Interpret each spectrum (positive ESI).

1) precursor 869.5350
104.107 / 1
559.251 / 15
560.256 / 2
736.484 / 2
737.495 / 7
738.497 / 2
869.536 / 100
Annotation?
Mass differences fit C5H8O4 to 737.495. By mass alone: 104.107 C5H14NO+. RT 21.6 min.

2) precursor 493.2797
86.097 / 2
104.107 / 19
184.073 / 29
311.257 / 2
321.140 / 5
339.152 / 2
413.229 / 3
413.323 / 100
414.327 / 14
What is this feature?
Mass differences fit SO3 to 413.323. By mass alone: 104.107 C5H14NO+. Often a marker: 104.107 (choline); isomers are possible. RT 21.6 min.

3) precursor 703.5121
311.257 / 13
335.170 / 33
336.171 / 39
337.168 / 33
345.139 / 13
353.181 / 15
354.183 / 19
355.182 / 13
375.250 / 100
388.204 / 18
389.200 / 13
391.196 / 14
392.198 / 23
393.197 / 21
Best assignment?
No annotation. RT 21.6 min.

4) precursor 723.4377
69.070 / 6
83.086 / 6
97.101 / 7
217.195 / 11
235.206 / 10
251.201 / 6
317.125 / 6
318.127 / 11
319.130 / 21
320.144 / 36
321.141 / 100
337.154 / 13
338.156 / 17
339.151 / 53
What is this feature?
By mass alone: 97.101 C7H13+, 83.086 C6H11+, 69.070 C5H9+. RT 21.6 min.

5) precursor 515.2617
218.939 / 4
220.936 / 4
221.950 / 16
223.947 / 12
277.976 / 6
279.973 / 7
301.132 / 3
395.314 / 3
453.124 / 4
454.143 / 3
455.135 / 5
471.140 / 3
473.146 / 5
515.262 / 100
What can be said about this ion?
Not annotated. RT 21.6 min.

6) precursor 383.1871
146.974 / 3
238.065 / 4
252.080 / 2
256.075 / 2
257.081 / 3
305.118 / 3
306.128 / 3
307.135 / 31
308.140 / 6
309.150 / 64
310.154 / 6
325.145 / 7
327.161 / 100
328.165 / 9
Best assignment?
Likely iron adduct ion: FeC14H37N3O3S+. RT 21.6 min.

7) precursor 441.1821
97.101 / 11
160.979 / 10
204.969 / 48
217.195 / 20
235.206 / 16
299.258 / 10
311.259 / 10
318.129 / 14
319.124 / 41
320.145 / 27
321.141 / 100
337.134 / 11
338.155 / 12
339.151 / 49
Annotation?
By mass alone: 97.101 C7H13+. RT 21.6 min.

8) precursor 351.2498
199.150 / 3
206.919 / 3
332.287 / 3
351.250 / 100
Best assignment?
Ion formula C19H36NaO4+; adduct and structure open. Another ion of the same compound would help confirm this. RT 21.6 min.

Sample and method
Species: Bathymodiolus azoricus
Mass spectrometer: Q Exactive
Preparation in this study: Gill tissue extracted for lipids and secondary metabolites; LC-MS/MS on a Q Exactive.
Study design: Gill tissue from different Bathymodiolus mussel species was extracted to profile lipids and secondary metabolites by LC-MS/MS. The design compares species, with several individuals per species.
Material: gill tissue
Project: Bathymodiolus comp
Repository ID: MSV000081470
